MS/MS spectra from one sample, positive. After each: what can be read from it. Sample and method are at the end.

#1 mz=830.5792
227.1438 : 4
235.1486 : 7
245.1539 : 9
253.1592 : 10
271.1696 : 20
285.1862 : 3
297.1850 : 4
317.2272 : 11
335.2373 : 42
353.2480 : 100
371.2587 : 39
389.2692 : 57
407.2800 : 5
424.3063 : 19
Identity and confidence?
[2M+NH4]+ of C24H38O5; probably 3-Dehydrocholic acid, CC(CCC(=O)O)C1CCC2C3C(O)CC4CC(=O)CCC4(C)C3CC(O)C12C or a near isomer. Another ion of the same compound would help confirm this. (p = 0.81). Elutes at 4.0 min.
Annotated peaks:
235.1486: C18H19+
245.1539: C16H21O2+
253.1592: C18H21O+
271.1696: C18H23O2+
297.1850: C20H25O2+
317.2272: C24H29+
335.2373: C24H31O+
353.2480: C24H33O2+
371.2587: C24H35O3+
389.2692: C24H37O4+
407.2800: C24H39O5+
424.3063: C24H42NO5+

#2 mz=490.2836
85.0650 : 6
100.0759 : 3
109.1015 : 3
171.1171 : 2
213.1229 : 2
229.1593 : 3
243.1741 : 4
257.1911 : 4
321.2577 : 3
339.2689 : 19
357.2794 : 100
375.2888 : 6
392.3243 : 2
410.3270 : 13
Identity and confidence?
Tentative composition C24H44NO7S+. Elutes at 3.7 min.

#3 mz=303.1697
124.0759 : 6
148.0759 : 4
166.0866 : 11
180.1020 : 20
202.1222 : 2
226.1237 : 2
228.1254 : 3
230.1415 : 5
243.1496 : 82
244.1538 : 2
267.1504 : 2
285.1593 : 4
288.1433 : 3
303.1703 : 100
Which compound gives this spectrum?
[M+H]+ of C17H22N2O3; a weak lead is CCC1=C(C)C(=O)NC1=Cc1[nH]c(C)c(CCC(=O)O)c1C or something close to it. (p = 0.52). Elutes at 3.9 min.
Annotated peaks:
124.0759: C7H10NO+
148.0759: C9H10NO+
166.0866: C9H12NO2+
180.1020: C10H14NO2+
243.1496: C15H19N2O+ (C2H4O2 lost)
285.1593: C17H21N2O2+ (H2O lost)
303.1703: precursor
Candidates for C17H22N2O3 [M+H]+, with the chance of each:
CCC1=C(C)C(=O)NC1=Cc1[nH]c(C)c(CCC(=O)O)c1C, p=29%
CCC1=C(CC)C(=Cc2[nH]cc(CCC(=O)O)c2C)NC1=O, p=5%
CCC1=C(C)C(=O)NC1=Cc1cc(C)c(CCCC(=O)O)[nH]1, p=4%
something else, p=62%

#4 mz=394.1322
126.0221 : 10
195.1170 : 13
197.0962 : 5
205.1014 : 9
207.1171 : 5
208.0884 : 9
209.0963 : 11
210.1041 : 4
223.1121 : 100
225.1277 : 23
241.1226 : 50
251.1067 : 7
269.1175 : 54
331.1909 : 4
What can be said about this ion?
Candidate ion formulas, none certain: C19H24NO6S+ (score 0.82, explains 97%). Under C19H24NO6S+: assigned ions: 269.1175 C17H17O3+, 251.1067 C17H15O2+, 241.1226 C16H17O2+, 225.1277 C16H17O+, 223.1121 C16H15O+, 209.0963 C15H13O+, 207.1171 C16H15+, 205.1014 C16H13+, 197.0962 C14H13O+, 195.1170 C15H15+, 126.0221 C2H8NO3S+. Elutes at 3.3 min.

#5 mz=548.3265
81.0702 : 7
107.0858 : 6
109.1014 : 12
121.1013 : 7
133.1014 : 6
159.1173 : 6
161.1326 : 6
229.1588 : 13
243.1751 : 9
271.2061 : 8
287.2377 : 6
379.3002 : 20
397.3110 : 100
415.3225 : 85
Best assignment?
C27H50NO8S+; most likely C27H46O8S as [M+NH4]+. No structure assigned. Elutes at 3.6 min.

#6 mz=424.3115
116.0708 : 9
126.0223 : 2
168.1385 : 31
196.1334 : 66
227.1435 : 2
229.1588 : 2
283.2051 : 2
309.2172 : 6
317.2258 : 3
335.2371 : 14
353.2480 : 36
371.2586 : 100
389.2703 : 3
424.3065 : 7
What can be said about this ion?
Fragments with one fitting formula: 168.1385 C10H18NO+, 116.0708 C5H10NO2+. Elutes at 3.5 min.

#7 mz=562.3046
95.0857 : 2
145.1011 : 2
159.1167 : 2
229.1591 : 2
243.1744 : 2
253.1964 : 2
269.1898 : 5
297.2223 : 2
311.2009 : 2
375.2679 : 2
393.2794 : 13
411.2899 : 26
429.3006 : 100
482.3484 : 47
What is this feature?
The ion is C27H48NO9S+. This scan alone may not settle the call. Elutes at 3.7 min.

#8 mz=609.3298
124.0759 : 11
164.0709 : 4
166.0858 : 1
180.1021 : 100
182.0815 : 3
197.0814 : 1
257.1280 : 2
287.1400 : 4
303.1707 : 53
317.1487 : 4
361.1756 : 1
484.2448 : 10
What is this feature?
C33H45N4O7+; most likely C33H44N4O7 as [M+H]+. No structure assigned. (p = 0.86). Elutes at 3.4 min.
Annotated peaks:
124.0759: C7H10NO+
180.1021: C10H14NO2+
287.1400: C16H19N2O3+
303.1707: C17H23N2O3+
317.1487: C17H21N2O4+
484.2448: C26H34N3O6+
Candidates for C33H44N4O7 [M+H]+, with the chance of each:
CCC1=C(C)C(Cc2[nH]c(Cc3[nH]c(CC4NC(=O)C(C)=C4CCO)c(C)c3CCC(=O)O)c(CCC(=O)O)c2C)NC1=O, p=30%
CC=C1C(=O)NC(Cc2[nH]c(Cc3[nH]c(=CC4NC(=O)C(C)C4CC)c(=CO)c3CCC(=O)O)c(CCC(=O)O)c2C)C1C, p=4%
CCC1C(=O)NC(Cc2[nH]c(Cc3[nH]c(C=C4NC(=O)C(C)C4CC)c(C)c3CCC(=O)O)c(CCC(=O)O)c2C)C1=CO, p=4%
something else, p=62%

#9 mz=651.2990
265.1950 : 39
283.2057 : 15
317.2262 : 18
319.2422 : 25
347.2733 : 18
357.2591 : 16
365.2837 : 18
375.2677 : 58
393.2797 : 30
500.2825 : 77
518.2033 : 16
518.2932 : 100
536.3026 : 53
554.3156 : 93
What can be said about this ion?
Unknown. Elutes at 3.3 min.

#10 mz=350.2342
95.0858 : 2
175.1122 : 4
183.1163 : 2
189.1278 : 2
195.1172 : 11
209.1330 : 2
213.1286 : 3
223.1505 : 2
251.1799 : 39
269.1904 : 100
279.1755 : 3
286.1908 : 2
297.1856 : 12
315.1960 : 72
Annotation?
[M+NH4]+ of C20H28O4; a weak lead is CC(C)(O)c1ccc2c(c1)C(O)CC1C(C)(C(=O)O)CCCC21C or something close to it. (p = 0.63). Elutes at 4.0 min.
Annotated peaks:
175.1122: C12H15O+
251.1799: C19H23+ (CH9NO4 lost)
269.1904: C19H25O+ (CH7NO3 lost)
297.1856: C20H25O2+ (2 H2O + NH3 lost)
315.1960: C20H27O3+ (H2O + NH3 lost)
Candidates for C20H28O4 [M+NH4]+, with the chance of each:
CC(C)(O)c1ccc2c(c1)C(O)CC1C(C)(C(=O)O)CCCC21C, p=27%
CC(CO)c1ccc2c(c1)C(O)CC1C(C)(C(=O)O)CCCC21C, p=12%
1beta,7beta-Dihydroxydehydroabietic acid, CC(C)c1ccc2c(c1)C(O)CC1C(C)(C(=O)O)CCC(O)C21C, p=5%
CC(C)(O)c1ccc2c(c1)CCC1C(C)(C(=O)O)CCC(O)C21C, p=3%
CC(O)(CO)c1ccc2c(c1)CCC1C(C)(C(=O)O)CCCC21C, p=3%
something else, p=50%

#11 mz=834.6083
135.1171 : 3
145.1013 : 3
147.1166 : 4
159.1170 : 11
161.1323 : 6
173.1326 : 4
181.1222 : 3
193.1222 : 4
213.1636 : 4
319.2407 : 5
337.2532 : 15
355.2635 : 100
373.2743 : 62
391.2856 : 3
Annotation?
Tentative composition C48H84NO10+. (p = 0.62). Elutes at 3.8 min.
Annotated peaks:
159.1170: C12H15+
161.1323: C12H17+
213.1636: C16H21+
337.2532: C24H33O+
355.2635: C24H35O2+
373.2743: C24H37O3+

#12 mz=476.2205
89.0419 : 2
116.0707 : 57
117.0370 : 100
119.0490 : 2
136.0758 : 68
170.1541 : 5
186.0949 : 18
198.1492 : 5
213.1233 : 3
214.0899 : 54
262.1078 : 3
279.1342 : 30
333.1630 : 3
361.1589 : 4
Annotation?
C24H34N3O5S+; most likely C24H33N3O5S as [M+H]+. No structure assigned. This scan alone may not settle the call. (p = 0.72). Elutes at 3.4 min.
Annotated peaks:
116.0707: C5H10NO2+
117.0370: C5H9OS+
136.0758: C8H10NO+
170.1541: C10H20NO+
186.0949: C9H16NOS+
198.1492: C11H20NO2+
214.0899: C10H16NO2S+
279.1342: C14H19N2O4+
361.1589: C19H25N2O3S+

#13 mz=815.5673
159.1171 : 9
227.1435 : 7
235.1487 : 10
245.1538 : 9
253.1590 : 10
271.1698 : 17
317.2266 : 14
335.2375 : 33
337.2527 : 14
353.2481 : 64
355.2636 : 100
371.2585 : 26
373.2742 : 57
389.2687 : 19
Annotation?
Fragments with one fitting formula: 159.1171 C12H15+. Elutes at 4.0 min.

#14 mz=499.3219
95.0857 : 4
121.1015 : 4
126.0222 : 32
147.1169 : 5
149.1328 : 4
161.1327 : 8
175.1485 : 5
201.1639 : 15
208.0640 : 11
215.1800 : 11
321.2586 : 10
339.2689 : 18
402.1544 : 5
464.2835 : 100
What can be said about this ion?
Tentative composition C26H47N2O5S+. (p = 0.65). Elutes at 3.3 min.
Annotated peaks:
95.0857: C7H11+
121.1015: C9H13+
126.0222: C2H8NO3S+
147.1169: C11H15+
149.1328: C11H17+
161.1327: C12H17+
175.1485: C13H19+
201.1639: C15H21+
208.0640: C7H14NO4S+
215.1800: C16H23+
339.2689: C24H35O+
464.2835: C26H42NO4S+ (H2O + NH3 lost)
Candidates, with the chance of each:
CC(CCC(=O)NCCS(=O)(=O)O)C1CCC2C3CC=C4CC(O)CCC4(C)C3CCC12C as [M+NH4]+, p=9%
CC(CCC(=O)NCCS(=O)(=O)O)C1CCC2C3C(O)CC4CC=CCC4(C)C3CCC12C as [M+NH4]+ (in silico), p=3%
CC(CCC(=O)NCCS(=O)(=O)O)C1CCC2C3C(O)CC4CC(N)CCC4(C)C3CCC12C as [M+H]+, p=3%
something else, p=85%

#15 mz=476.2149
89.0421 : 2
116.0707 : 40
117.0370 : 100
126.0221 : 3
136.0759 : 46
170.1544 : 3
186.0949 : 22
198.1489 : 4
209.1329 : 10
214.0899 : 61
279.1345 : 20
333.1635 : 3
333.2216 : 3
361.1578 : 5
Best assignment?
Fragments with one fitting formula: 136.0759 C8H10NO+, 116.0707 C5H10NO2+. Elutes at 3.4 min.

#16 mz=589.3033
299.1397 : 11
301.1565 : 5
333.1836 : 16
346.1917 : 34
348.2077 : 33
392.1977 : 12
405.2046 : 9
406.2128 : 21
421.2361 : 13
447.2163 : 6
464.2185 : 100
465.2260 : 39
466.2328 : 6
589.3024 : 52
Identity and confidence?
C33H41N4O6+; most likely C33H40N4O6 as [M+H]+. No structure assigned. (p = 0.84). Elutes at 3.5 min.
Annotated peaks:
299.1397: C17H19N2O3+
333.1836: C21H23N3O+•
346.1917: C22H24N3O+
348.2077: C22H26N3O+
392.1977: C23H26N3O3+
406.2128: C24H28N3O3+
447.2163: C28H31O5+
464.2185: C26H30N3O5+
466.2328: C26H32N3O5+
589.3024: precursor
Candidates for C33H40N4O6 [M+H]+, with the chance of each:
CC=C1C(=CC2=NC(=Cc3[nH]c(CC4NC(=O)C(CC)=C4C)c(C)c3CCC(=O)O)C(CCC(=O)O)=C2C)NC(=O)C1C (in silico), p=10%
something else, p=90%

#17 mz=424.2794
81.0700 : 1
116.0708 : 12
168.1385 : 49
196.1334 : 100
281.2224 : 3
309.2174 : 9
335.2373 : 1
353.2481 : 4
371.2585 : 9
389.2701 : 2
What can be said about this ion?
Tentative composition C22H38N3O5+. (p = 0.50). Elutes at 3.6 min.
Annotated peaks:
116.0708: C5H10NO2+
168.1385: C10H18NO+
196.1334: C11H18NO2+
309.2174: C17H29N2O3+

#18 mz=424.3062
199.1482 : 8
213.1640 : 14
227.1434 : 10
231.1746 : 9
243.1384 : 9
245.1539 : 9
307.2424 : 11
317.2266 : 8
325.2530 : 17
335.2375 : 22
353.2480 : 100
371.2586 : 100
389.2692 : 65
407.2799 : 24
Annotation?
[M+NH4]+ of C24H38O5; probably 3-alpha-7-beta-12-keto, CC(CCC(=O)O)C1CCC2C3C(O)CC4CC(O)CCC4(C)C3CC(=O)C12C or a near isomer. (p = 0.83). Elutes at 4.0 min.
Annotated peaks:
199.1482: C15H19+
213.1640: C16H21+
227.1434: C16H19O+
231.1746: C16H23O+
307.2424: C23H31+
325.2530: C23H33O+ (CH9NO4 lost)
335.2375: C24H31O+ (H11NO4 lost)
353.2480: C24H33O2+ (H9NO3 lost)
371.2586: C24H35O3+ (2 H2O + NH3 lost)
389.2692: C24H37O4+ (H2O + NH3 lost)
407.2799: C24H39O5+ (NH3 lost)
Candidates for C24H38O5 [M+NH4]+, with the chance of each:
3-alpha-7-beta-12-keto, CC(CCC(=O)O)C1CCC2C3C(O)CC4CC(O)CCC4(C)C3CC(=O)C12C, p=38%
CC(CCC(=O)O)C1CCC2C3C(=O)C(O)C4CC(O)CCC4(C)C3CCC12C, p=5%
3alpha,12beta-Dihydroxy-11-oxo-5beta-cholan-24-oic Acid, CC(CCC(=O)O)C1CCC2C3CCC4CC(O)CCC4(C)C3C(=O)C(O)C12C, p=4%
CC(CCC(=O)O)C1CCC2C3OC(=O)CC4CC(O)CCC4(C)C3CCC12C, p=3%
CC(CCC(=O)O)C1CC(=O)C2C3CCC4CC(O)CCC4(C)C3CC(O)C12C, p=3%
something else, p=47%

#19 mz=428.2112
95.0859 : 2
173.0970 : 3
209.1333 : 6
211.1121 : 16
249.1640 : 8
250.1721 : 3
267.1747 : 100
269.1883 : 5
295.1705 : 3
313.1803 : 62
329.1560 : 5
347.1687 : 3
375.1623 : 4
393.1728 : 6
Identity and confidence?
Tentative composition C21H34NO6S+. This scan alone may not settle the call. (p = 0.75). Elutes at 3.4 min.
Annotated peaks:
209.1333: C16H17+
211.1121: C15H15O+
249.1640: C19H21+
267.1747: C19H23O+
313.1803: C20H25O3+
329.1560: C20H25O2S+ (CH9NO4 lost)
393.1728: C21H29O5S+ (H2O + NH3 lost)

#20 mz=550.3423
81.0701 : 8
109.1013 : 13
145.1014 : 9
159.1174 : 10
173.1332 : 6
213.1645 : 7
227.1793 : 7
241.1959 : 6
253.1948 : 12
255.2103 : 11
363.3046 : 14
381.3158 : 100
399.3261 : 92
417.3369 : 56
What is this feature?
C27H52NO8S+; most likely C27H48O8S as [M+NH4]+. No structure assigned. Elutes at 3.8 min.

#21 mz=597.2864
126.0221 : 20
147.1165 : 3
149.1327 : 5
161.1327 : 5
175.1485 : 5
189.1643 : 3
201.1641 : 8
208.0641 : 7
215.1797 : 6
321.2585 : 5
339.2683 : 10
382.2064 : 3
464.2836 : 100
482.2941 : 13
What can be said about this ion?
The ion is C26H49N2O9S2+. Elutes at 3.6 min.

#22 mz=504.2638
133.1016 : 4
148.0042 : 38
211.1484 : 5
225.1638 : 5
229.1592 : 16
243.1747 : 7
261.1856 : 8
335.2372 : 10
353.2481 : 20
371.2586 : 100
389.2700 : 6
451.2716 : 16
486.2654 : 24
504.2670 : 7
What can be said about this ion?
The ion is C24H42NO8S+. Elutes at 3.4 min.

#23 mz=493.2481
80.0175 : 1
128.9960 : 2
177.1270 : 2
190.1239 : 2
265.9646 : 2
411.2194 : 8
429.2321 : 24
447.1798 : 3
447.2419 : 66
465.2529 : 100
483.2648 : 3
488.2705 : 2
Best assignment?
Losses from the precursor: CO to 465.2529, CH2O2 to 447.2419, CH2O2 + H2O to 429.2321. Elutes at 3.9 min.

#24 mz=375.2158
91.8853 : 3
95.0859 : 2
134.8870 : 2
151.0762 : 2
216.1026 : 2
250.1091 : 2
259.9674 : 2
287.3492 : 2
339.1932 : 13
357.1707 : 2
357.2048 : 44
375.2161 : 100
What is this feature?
The ion is C20H32NaO5+. This scan alone may not settle the call. (p = 0.92). Elutes at 3.5 min.
Annotated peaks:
95.0859: C7H11+
151.0762: C9H11O2+
357.2048: C20H30NaO4+ (H2O lost)
375.2161: precursor
Candidates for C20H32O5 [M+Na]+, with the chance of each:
PGI2, CCCCCC(O)C=CC1C(O)CC2OC(=CCCCC(=O)O)CC21, p=13%
PGD2 (LMFA03010004), CCCCCC(O)C=CC1C(=O)CC(O)C1CC=CCCCC(=O)O, p=8%
something else, p=79%

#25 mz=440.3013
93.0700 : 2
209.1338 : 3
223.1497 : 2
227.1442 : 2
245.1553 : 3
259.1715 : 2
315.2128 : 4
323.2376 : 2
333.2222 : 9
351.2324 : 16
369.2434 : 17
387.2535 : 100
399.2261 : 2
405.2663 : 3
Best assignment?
C24H42NO6+; most likely C24H38O6 as [M+NH4]+. No structure assigned. (p = 0.88). Elutes at 3.8 min.
Annotated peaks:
351.2324: C24H31O2+ (H11NO4 lost)
369.2434: C24H33O3+ (H9NO3 lost)
387.2535: C24H35O4+ (2 H2O + NH3 lost)
Candidates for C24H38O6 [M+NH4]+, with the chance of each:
CC(CCC(=O)O)C1CCC2C3C(=O)C(O)C4CC(O)CCC4(C)C3CC(O)C12C, p=15%
CC(CCC(=O)O)C1CCC2C3C(O)CC4CC(O)CCC4(C)C3C(=O)C(O)C12C, p=11%
CC(CCC(=O)O)C1CCC2C3C(O)CC4CC(=O)C(O)CC4(C)C3CC(O)C12C, p=5%
something else, p=69%

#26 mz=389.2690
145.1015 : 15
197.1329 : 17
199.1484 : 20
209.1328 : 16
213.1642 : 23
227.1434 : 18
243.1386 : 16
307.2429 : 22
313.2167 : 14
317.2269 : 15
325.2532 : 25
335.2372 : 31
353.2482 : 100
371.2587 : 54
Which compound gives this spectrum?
The ion is C24H37O4+. Likely class: Steroids and steroid derivatives. This scan alone may not settle the call. (p = 0.98). Elutes at 4.0 min.
Annotated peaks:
145.1015: C11H13+
197.1329: C15H17+
199.1484: C15H19+
209.1328: C16H17+
213.1642: C16H21+
227.1434: C16H19O+
243.1386: C16H19O2+
307.2429: C23H31+ (CH6O4 lost)
313.2167: C21H29O2+ (C3H8O2 lost)
317.2269: C24H29+ (H8O4 lost)
325.2532: C23H33O+ (CH2O2 + H2O lost)
335.2372: C24H31O+ (3 H2O lost)
353.2482: C24H33O2+ (2 H2O lost)
371.2587: C24H35O3+ (H2O lost)

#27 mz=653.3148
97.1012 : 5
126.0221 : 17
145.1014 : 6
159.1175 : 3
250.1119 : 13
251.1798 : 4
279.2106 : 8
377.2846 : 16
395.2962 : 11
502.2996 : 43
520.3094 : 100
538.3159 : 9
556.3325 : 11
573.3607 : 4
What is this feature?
Fragments with one fitting formula: 145.1014 C11H13+, 97.1012 C7H13+. Elutes at 3.2 min.

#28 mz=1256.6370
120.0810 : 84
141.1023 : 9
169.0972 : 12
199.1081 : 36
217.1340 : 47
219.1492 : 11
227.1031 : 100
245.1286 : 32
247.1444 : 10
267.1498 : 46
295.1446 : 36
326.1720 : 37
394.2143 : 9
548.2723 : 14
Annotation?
Fragments with one fitting formula: 169.0972 C8H13N2O2+, 141.1023 C7H13N2O+, 120.0810 C8H10N+. Elutes at 3.5 min.

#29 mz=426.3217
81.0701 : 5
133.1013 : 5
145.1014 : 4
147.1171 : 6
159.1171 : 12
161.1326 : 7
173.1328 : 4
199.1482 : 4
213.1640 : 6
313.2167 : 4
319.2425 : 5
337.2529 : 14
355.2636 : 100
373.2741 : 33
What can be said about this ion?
Likely Muricholic acid, CC(CCC(=O)O)C1CCC2C3C(O)C(O)C4CC(O)CCC4(C)C3CCC12C (C24H40O5, [M+NH4]+). (p = 0.73). Elutes at 3.8 min.
Annotated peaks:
81.0701: C6H9+
133.1013: C10H13+
147.1171: C11H15+
159.1171: C12H15+
161.1326: C12H17+
173.1328: C13H17+
213.1640: C16H21+
337.2529: C24H33O+ (H11NO4 lost)
355.2636: C24H35O2+ (H9NO3 lost)
373.2741: C24H37O3+ (2 H2O + NH3 lost)
Candidates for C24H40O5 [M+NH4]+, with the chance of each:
Muricholic acid, CC(CCC(=O)O)C1CCC2C3C(O)C(O)C4CC(O)CCC4(C)C3CCC12C, p=73%
CC(CCC(=O)O)C1CCC2C3C(O)CC4CC(O)CCC4(C)C3C(O)CC12C, p=5%
something else, p=22%

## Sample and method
Species: Mus musculus
MS platform: Q Exactive
Material: feces
Title: IHCair BSH mouse fecal QE
Tags: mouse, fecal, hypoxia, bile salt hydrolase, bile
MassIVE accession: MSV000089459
